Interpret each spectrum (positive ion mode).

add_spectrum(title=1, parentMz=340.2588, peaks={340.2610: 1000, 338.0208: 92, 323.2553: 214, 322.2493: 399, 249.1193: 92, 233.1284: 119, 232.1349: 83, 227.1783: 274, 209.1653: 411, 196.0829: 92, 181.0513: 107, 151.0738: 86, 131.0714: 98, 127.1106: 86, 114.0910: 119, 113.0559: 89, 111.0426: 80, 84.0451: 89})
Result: Ranked ion formulas (unconfirmed): C18H34N3O3+ 0.83. Top candidate: [M+H]+ of C18H33N3O3. Assuming C18H34N3O3+: assigned ions: 322.2493 C18H32N3O2+, 227.1783 C17H23+, 209.1653 C12H21N2O+, 127.1106 C8H15O+, 114.0910 C6H12NO+, 84.0451 C4H6NO+. tR 135 s.

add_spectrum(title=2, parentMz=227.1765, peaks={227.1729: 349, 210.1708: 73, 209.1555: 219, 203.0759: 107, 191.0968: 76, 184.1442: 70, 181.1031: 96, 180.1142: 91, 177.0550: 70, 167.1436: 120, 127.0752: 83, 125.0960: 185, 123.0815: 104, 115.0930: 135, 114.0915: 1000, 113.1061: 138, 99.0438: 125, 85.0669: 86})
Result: Possibly a dimer of the ion at 114.0915. Fragments with one fitting formula: 127.0752 C7H11O2+, 125.0960 C8H13O+, 114.0915 C6H12NO+, 99.0438 C5H7O2+. tR 160 s.

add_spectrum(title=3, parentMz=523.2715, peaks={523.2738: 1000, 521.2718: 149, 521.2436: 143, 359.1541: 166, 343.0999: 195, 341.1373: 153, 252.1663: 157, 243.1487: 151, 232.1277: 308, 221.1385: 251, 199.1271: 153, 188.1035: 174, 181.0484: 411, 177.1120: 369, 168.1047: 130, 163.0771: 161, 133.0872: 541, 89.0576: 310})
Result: Best ion formula, uncertain: C22H44NaO12+. This ion alone may not settle the call. tR 200 s.
